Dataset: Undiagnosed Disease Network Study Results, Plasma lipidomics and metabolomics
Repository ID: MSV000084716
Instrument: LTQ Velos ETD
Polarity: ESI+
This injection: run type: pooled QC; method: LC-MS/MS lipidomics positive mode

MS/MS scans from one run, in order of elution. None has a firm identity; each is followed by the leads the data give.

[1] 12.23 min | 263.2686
104.9920 10
109.1009 2
123.0802 3
132.1380 100 C7H18NO+ (C7H17NO lost)
137.0959 2
203.1059 2
217.1214 2
245.1171 2
245.1528 5
245.2261 3
Result: Best ion formula, uncertain: C14H35N2O2+.

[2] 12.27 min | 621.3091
215.1487 3
241.2357 8
271.2350 13
279.1120 5 C8H25O6P2+
335.1788 16 C26H23+
433.1853 4
453.1273 3
509.2051 35
564.6309 6
565.2825 100 C30H47O6P2+ (C3H4O lost)
Result: Ion C33H51O7P2+, likely [M+H]+ of C33H50O7P2; structure open. Likely class: Benzene and substituted derivatives. A better scan would help confirm this.
Possible structures for C33H50O7P2 [M+H]+ (probability): CC(C)(C)c1ccc(OP2OCC3(CO2)COP(=O)(Oc2ccc(C(C)(C)C)cc2C(C)(C)C)OC3)c(C(C)(C)C)c1 (0.29) | CC(C)(C)c1ccc(OP2(=O)OCC3(CO2)COP(=O)(c2ccc(C(C)(C)C)cc2C(C)(C)C)OC3)c(C(C)(C)C)c1 (in silico) (0.03) | not listed (0.68)

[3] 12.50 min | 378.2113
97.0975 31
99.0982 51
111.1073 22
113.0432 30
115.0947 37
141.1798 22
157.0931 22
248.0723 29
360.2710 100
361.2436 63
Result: Best ion formula, uncertain: C17H32NO8+. A better scan would help confirm this. Some main peaks are unassigned, so the spectrum may be mixed.

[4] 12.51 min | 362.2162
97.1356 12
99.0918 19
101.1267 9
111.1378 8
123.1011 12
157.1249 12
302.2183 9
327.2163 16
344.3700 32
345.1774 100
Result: The ion is C17H32NO7+. A better scan would help confirm this.

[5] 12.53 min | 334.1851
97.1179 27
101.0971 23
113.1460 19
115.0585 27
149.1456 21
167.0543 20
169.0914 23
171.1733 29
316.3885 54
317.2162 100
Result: The ion is C15H28NO7+. A better scan would help confirm this.

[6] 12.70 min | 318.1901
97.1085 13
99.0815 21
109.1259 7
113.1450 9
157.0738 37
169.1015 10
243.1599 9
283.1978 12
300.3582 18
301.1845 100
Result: The ion is C15H28NO6+. A better scan would help confirm this. Some main peaks are unassigned, so the spectrum may be mixed.

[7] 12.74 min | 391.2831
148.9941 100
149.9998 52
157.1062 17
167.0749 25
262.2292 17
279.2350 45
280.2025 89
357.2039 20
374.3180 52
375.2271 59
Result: Best ion formula, uncertain: C24H39O4+. Some main peaks are unassigned, so the spectrum may be mixed.

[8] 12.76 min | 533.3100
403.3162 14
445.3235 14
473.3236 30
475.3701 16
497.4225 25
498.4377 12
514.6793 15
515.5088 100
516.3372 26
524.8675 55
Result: Best ion formula, uncertain: C30H45O8+. A better scan would help confirm this. Some main peaks are unassigned, so the spectrum may be mixed.

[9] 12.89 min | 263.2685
104.9920 9
109.1007 3
123.0801 2
132.1381 100 C7H18NO+ (C7H17NO lost)
137.0959 3
203.1066 2
217.1586 3
245.1163 3
245.1531 5
245.2260 4
Result: Best ion formula, uncertain: C14H35N2O2+.

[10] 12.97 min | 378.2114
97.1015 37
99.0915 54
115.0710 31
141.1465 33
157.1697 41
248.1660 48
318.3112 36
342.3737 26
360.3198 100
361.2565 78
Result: Low-mass fragments fit 157.1697 C9H21N2+, 99.0915 C5H11N2+, 97.1015 C7H13+. Formula: undetermined. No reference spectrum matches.

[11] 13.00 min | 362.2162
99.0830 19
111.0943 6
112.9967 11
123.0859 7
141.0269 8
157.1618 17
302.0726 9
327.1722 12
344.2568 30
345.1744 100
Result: The ion is C17H32NO7+. A better scan would help confirm this. Some main peaks are unassigned, so the spectrum may be mixed.

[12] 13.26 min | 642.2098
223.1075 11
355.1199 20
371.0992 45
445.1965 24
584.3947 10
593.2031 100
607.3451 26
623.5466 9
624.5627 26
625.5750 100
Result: Reads as siloxane background ion. A better scan would help confirm this.

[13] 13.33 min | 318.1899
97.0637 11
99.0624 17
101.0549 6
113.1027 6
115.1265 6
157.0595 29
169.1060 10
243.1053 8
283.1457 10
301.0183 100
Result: The ion is C15H28NO6+. A better scan would help confirm this. Some main peaks are unassigned, so the spectrum may be mixed.

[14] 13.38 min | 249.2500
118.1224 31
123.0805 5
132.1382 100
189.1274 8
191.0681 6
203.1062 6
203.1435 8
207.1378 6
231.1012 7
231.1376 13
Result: Formula: undetermined. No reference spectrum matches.

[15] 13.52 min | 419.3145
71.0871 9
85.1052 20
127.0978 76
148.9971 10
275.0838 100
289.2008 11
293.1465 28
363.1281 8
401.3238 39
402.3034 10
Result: The ion is C26H43O4+. A better scan would help confirm this. Some main peaks are unassigned, so the spectrum may be mixed.

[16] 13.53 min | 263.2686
104.9921 8
123.0802 2
123.1163 2
132.1381 100 C7H18NO+ (C7H17NO lost)
137.0961 2
203.1062 3
217.1587 2
245.1159 3
245.1527 5
245.2254 3
Result: Best ion formula, uncertain: C14H35N2O2+.

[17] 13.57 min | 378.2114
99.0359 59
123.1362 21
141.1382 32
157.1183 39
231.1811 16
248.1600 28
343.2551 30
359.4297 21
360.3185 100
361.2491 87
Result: Best ion formula, uncertain: C17H32NO8+. A better scan would help confirm this.

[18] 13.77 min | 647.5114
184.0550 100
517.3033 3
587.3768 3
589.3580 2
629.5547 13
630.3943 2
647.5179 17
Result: Best ion formula, uncertain: C35H72N2O6P+. A better scan would help confirm this. Some main peaks are unassigned, so the spectrum may be mixed.

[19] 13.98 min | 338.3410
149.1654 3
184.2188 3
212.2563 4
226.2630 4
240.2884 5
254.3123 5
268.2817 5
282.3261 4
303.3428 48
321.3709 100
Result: Best ion formula, uncertain: C22H44NO+. A better scan would help confirm this. Some main peaks are unassigned, so the spectrum may be mixed.

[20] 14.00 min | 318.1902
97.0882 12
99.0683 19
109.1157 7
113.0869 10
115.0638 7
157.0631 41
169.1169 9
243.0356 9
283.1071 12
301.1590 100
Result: The ion is C15H28NO6+. A better scan would help confirm this.

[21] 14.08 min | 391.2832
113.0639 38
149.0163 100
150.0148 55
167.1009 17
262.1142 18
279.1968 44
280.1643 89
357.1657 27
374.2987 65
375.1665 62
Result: Best ion formula, uncertain: C24H39O4+. Some main peaks are unassigned, so the spectrum may be mixed.

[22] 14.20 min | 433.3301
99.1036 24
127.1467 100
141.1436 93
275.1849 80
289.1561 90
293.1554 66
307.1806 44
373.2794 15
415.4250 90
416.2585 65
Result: Best ion formula, uncertain: C27H45O4+. A better scan would help confirm this. Some main peaks are unassigned, so the spectrum may be mixed.

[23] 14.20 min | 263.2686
104.9921 8
109.1009 2
123.0802 3
132.1382 100 C7H18NO+ (C7H17NO lost)
137.0961 3
203.1070 2
217.1589 2
245.1167 3
245.1533 6
245.2260 4
Result: Best ion formula, uncertain: C14H35N2O2+.

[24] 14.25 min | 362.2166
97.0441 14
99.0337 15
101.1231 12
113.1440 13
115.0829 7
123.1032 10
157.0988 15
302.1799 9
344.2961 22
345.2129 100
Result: The ion is C17H32NO7+. A better scan would help confirm this.

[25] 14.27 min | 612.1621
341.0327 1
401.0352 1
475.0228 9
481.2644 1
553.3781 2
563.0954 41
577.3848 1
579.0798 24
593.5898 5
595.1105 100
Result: Reads as siloxane background ion. A better scan would help confirm this.

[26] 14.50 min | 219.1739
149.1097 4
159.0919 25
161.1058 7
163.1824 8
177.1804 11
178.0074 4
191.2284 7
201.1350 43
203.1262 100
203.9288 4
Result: Best ion formula, uncertain: C15H23O+. A better scan would help confirm this.

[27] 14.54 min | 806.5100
241.2101 6
370.2010 45 C22H28NO4+
588.4171 100
Result: Best ion formula, uncertain: C48H69N3NaO6+. A better scan would help confirm this.
Possible structures for C48H69N3O6 [M+Na]+ (probability): Irganox 3114, CC(C)(C)c1cc(Cn2c(=O)n(Cc3cc(C(C)(C)C)c(O)c(C(C)(C)C)c3)c(=O)n(Cc3cc(C(C)(C)C)c(O)c(C(C)(C)C)c3)c2=O)cc(C(C)(C)C)c1O (0.28) | not listed (0.72)

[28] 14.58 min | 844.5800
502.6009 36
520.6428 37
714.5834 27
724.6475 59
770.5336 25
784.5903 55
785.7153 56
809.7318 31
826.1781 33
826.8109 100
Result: Best ion formula, uncertain: C49H83NO8P+. A better scan would help confirm this.

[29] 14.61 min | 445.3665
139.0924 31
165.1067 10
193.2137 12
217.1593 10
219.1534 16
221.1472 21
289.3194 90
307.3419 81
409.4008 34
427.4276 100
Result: Best ion formula, uncertain: C29H49O3+. A better scan would help confirm this. Some main peaks are unassigned, so the spectrum may be mixed.

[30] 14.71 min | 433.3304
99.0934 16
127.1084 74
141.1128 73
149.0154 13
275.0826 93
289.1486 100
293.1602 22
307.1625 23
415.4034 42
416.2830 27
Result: Best ion formula, uncertain: C27H45O4+. A better scan would help confirm this. Some main peaks are unassigned, so the spectrum may be mixed.

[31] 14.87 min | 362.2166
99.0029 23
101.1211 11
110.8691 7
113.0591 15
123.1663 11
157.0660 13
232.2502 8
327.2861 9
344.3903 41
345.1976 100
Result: The ion is C17H32NO7+. A better scan would help confirm this.

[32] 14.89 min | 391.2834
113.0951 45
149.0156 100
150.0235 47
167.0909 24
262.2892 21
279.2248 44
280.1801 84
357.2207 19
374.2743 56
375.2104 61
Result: Best ion formula, uncertain: C24H39O4+. Some main peaks are unassigned, so the spectrum may be mixed.

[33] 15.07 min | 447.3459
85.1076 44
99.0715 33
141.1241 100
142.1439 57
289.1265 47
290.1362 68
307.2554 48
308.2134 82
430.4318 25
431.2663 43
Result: Best ion formula, uncertain: C28H47O4+. A better scan would help confirm this. Some main peaks are unassigned, so the spectrum may be mixed.

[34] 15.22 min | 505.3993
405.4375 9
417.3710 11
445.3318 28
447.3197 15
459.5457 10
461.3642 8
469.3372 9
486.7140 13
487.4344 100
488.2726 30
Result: Best ion formula, uncertain: C30H53N2O4+. A better scan would help confirm this.
